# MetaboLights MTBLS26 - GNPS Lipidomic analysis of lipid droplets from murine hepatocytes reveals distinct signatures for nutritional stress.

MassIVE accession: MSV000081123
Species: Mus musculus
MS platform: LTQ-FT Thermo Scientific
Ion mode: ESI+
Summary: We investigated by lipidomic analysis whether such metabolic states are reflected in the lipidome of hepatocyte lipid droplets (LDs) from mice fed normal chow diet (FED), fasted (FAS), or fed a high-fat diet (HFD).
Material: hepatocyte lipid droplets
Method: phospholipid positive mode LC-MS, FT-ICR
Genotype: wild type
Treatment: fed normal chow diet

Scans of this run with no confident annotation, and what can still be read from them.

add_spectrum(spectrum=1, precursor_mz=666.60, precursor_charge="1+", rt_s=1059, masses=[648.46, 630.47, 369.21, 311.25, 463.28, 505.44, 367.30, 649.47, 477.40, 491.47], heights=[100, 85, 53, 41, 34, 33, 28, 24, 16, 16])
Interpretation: Best ion formula, uncertain: C41H80NO5+.

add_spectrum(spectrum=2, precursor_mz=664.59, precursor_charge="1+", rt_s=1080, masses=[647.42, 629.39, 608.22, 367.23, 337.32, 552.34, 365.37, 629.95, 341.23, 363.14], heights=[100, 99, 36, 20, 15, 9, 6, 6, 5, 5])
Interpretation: Best ion formula, uncertain: C41H78NO5+. A better scan would help confirm this.

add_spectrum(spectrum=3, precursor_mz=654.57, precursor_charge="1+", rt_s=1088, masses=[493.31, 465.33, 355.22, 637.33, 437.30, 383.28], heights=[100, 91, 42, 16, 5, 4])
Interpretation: Best ion formula, uncertain: C39H76NO6+.

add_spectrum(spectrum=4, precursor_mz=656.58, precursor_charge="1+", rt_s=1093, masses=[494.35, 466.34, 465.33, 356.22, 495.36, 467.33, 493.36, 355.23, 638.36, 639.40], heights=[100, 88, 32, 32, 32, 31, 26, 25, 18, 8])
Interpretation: Best ion formula, uncertain: C39H78NO6+. A better scan would help confirm this.

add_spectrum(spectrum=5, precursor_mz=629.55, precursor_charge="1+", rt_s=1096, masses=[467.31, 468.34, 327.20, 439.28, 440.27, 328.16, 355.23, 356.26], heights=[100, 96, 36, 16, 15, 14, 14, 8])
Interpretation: Best ion formula, uncertain: C37H74NO6+. What was isolated is the M+1 isotope of that ion.

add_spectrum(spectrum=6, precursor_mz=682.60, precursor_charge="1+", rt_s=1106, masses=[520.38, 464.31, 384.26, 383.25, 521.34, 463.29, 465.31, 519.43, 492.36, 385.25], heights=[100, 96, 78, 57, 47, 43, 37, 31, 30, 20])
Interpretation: Best ion formula, uncertain: C41H80NO6+. A better scan would help confirm this.

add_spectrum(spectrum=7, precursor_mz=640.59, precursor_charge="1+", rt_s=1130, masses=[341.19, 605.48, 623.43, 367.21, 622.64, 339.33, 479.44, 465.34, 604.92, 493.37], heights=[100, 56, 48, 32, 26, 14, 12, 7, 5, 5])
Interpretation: Best ion formula, uncertain: C39H78NO5+. A better scan would help confirm this.

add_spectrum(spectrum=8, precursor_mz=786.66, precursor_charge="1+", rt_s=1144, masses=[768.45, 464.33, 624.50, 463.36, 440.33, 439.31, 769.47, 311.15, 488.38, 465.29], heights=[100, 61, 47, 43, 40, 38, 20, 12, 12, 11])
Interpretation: Best ion formula, uncertain: C49H88NO6+.

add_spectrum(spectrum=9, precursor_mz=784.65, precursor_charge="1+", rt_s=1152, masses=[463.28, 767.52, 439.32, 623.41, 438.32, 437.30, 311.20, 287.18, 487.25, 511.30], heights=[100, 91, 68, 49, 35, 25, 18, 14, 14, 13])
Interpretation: Best ion formula, uncertain: C49H86NO6+.

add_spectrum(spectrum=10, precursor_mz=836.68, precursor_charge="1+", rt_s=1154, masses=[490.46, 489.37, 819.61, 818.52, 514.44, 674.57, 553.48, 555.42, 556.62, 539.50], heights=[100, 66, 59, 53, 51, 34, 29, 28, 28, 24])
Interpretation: Best ion formula, uncertain: C53H90NO6+. Confidence 0.54.

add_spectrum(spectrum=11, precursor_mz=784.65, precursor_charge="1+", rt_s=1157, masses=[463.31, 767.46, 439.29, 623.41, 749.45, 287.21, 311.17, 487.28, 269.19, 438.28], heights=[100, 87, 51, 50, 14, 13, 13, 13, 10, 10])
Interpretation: Best ion formula, uncertain: C49H86NO6+.

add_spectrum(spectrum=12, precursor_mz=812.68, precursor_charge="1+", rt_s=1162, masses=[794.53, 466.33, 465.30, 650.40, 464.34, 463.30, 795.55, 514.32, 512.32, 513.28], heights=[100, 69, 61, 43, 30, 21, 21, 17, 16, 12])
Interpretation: Best ion formula, uncertain: C51H90NO6+.

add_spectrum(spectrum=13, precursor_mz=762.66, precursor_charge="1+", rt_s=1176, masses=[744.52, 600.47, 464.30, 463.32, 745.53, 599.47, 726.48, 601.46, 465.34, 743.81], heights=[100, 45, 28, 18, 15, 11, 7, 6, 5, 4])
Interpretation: Best ion formula, uncertain: C47H88NO6+. A better scan would help confirm this.

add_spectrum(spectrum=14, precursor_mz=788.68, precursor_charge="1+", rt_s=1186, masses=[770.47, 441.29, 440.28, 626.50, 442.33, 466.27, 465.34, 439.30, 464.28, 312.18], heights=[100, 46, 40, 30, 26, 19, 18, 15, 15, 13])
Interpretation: Best ion formula, uncertain: C49H90NO6+.

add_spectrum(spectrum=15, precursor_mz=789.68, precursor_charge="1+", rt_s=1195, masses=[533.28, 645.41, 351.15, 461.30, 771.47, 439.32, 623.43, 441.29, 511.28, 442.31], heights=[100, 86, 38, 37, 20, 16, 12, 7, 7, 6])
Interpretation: Best ion formula, uncertain: C49H90NO6+. What was isolated is the M+1 isotope of that ion.
